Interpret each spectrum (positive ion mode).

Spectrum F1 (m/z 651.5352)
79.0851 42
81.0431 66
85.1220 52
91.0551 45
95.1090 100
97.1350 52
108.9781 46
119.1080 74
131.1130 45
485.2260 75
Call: Tentative composition C43H71O4+. Much of the strong signal is not assigned to this ion. Elutes at 24.1 min.

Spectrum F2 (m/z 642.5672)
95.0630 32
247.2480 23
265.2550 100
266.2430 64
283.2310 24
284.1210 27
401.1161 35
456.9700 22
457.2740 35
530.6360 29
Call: Tentative composition C38H76NO6+. A better scan would help confirm this. Much of the strong signal is not assigned to this ion. Elutes at 24.1 min.

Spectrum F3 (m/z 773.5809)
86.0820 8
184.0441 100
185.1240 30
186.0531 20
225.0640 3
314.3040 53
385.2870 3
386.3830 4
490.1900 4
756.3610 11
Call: Tentative composition C42H82N2O8P+. Elutes at 24.0 min.

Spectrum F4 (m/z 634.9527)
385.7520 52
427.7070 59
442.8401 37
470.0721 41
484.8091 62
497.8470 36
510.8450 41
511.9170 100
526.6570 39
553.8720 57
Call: Likely inorganic or metal-containing ion. (p = 0.65). Elutes at 24.0 min.

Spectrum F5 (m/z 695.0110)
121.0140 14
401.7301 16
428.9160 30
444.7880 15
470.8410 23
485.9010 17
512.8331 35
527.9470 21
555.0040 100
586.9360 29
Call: Likely inorganic or metal-containing ion. (p = 0.65). Elutes at 24.1 min.

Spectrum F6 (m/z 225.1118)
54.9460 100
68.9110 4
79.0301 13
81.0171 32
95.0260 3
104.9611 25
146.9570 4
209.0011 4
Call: Composition C12H17O4+; not identified further. A better scan would help confirm this. Elutes at 24.1 min.

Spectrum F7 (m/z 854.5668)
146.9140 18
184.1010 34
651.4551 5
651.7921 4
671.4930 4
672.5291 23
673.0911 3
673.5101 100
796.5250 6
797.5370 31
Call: Likely formula C48H82NO8P ([M+Na]+, ion C48H82NNaO8P+). Likely class: Glycerophospholipids. A better scan would help confirm this. (p = 0.85). Elutes at 24.1 min.

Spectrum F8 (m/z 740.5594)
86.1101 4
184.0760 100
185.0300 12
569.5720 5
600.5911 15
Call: Likely the lipid PC O-34:4 (C42H78NO7P, [M+H]+). (p = 0.80). Elutes at 24.1 min.
Peak assignments: 184.0760 C12H10NO+

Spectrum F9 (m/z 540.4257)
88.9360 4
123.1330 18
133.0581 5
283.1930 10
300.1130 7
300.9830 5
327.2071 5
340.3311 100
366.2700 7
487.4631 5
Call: Tentative composition C31H58NO6+. A better scan would help confirm this. Elutes at 24.1 min.

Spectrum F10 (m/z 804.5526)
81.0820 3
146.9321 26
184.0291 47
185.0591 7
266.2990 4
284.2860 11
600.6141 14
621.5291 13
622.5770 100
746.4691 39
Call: Tentative composition C46H79NO8P+. A better scan would help confirm this. Elutes at 24.1 min.

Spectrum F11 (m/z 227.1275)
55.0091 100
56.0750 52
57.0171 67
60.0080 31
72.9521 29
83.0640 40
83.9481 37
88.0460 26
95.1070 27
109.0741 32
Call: Composition C12H19O4+; not identified further. A better scan would help confirm this. Much of the strong signal is not assigned to this ion. Elutes at 24.1 min.

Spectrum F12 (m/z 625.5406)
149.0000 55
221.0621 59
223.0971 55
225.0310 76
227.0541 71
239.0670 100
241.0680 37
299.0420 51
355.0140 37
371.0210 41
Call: Tentative composition C38H73O6+. Another ion of the same compound would help confirm this. Much of the strong signal is not assigned to this ion. Elutes at 24.1 min.

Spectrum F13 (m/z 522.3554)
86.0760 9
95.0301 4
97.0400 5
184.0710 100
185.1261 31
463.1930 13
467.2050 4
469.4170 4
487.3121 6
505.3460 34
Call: Tentative composition C26H53NO7P+. Elutes at 24.1 min.

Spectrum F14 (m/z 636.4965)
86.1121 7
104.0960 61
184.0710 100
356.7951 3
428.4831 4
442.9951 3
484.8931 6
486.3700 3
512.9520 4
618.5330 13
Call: Tentative composition C34H71NO7P+. Elutes at 24.1 min.

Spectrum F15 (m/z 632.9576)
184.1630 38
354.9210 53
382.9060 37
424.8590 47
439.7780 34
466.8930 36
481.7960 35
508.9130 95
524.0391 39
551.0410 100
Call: Likely inorganic or metal-containing ion. (p = 0.65). Elutes at 24.1 min.

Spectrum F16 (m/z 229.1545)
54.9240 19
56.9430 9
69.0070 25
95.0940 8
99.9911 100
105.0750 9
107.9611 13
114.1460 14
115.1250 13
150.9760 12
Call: Tentative composition C11H21N2O3+. A better scan would help confirm this. Elutes at 24.1 min.

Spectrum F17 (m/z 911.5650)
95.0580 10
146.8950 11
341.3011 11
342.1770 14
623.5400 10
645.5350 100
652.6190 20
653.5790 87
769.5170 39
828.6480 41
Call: Likely formula C49H83O13P ([M+H]+, ion C49H84O13P+). Likely class: Glycerophospholipids. (p = 0.74). Elutes at 24.1 min.
Peak assignments: 623.5400 C42H71O3+ | 645.5350 C41H74O3P+ | 769.5170 C46H74O7P+

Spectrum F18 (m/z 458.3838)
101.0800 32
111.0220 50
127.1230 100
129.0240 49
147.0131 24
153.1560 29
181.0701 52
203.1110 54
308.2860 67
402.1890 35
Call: No formula scored well. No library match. Elutes at 24.1 min.

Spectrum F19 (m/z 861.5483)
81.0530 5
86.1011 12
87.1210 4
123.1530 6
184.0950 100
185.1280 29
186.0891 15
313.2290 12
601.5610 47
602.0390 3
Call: Tentative composition C45H82O13P+. Another ion of the same compound would help confirm this. Much of the strong signal is not assigned to this ion. Elutes at 24.1 min.

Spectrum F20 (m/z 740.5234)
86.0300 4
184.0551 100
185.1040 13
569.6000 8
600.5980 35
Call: Tentative composition C41H75NO8P+. A better scan would help confirm this. Much of the strong signal is not assigned to this ion. Elutes at 24.0 min.

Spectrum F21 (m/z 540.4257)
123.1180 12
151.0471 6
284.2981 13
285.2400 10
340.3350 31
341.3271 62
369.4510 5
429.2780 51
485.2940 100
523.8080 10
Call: Tentative composition C31H58NO6+. Much of the strong signal is not assigned to this ion. Elutes at 24.1 min.

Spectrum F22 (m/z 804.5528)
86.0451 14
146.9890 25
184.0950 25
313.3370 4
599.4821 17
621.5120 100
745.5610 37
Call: A weak lead: PC 38:7, C46H78NO8P, [M+H]+. A better scan would help confirm this. (p = 0.67). Elutes at 24.1 min.

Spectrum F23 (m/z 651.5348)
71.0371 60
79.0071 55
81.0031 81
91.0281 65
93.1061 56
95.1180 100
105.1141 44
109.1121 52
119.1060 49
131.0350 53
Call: Composition C43H71O4+; not identified further. A better scan would help confirm this. Elutes at 24.0 min.

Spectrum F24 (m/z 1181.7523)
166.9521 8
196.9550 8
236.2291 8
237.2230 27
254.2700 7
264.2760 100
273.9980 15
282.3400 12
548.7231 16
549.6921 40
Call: Composition C59H109N2O21+; not identified further. A better scan would help confirm this. Much of the strong signal is not assigned to this ion. Elutes at 24.1 min.

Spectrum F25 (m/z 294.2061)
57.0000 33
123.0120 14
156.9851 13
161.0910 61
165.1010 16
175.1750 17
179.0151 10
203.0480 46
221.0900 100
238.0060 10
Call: Composition C17H28NO3+; not identified further. A better scan would help confirm this. Much of the strong signal is not assigned to this ion. Elutes at 24.1 min.

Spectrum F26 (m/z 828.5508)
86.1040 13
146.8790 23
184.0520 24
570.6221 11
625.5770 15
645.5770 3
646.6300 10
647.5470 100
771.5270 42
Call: Composition C46H80NNaO8P+; not identified further. A better scan would help confirm this. Elutes at 24.1 min.

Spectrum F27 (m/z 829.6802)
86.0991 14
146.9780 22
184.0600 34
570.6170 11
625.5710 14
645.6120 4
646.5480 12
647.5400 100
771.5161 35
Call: Tentative composition C47H94N2O7P+. A better scan would help confirm this. Elutes at 24.1 min.

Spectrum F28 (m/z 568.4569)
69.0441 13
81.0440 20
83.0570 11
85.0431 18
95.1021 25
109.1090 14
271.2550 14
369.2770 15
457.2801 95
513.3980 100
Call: No formula scored well. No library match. Elutes at 24.1 min.

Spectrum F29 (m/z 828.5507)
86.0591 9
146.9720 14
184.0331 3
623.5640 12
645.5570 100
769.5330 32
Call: Composition C46H80NNaO8P+; not identified further. A better scan would help confirm this. Elutes at 24.1 min.

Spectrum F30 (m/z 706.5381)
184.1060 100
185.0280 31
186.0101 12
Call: Tentative composition C38H77NO8P+. A better scan would help confirm this. Much of the strong signal is not assigned to this ion. Elutes at 24.1 min.

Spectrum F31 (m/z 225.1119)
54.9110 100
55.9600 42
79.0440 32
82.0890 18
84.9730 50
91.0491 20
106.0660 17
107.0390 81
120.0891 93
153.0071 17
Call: Composition C12H17O4+; not identified further. A better scan would help confirm this. Much of the strong signal is not assigned to this ion. Elutes at 24.1 min.

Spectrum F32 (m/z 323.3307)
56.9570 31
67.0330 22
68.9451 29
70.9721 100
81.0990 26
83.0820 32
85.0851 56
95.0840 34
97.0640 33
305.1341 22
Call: Composition C22H43O+; not identified further. A better scan would help confirm this. Much of the strong signal is not assigned to this ion. Elutes at 24.1 min.

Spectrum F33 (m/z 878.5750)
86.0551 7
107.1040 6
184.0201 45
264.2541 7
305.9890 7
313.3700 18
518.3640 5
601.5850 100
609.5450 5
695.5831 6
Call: Tentative composition C45H85NO13P+. A better scan would help confirm this. Elutes at 24.1 min.

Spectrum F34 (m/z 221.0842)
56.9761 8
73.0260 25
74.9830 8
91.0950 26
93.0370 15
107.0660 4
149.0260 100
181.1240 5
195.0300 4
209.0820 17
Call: Tentative composition C9H17O4S+. (p = 0.65). Elutes at 24.1 min.
Peak assignments: 93.0370 C3H9OS+ | 149.0260 C5H9O3S+ (C4H8O lost)

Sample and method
Organism or sample type: Homo sapiens
Mass spectrometer: Orbitrap Eclipse
Method: MS/MS in quadrupole linear ion trap
Material: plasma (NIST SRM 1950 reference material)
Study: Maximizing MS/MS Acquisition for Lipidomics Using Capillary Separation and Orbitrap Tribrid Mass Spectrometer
Tags: lipidomics, nanoLC, tribrid instrument
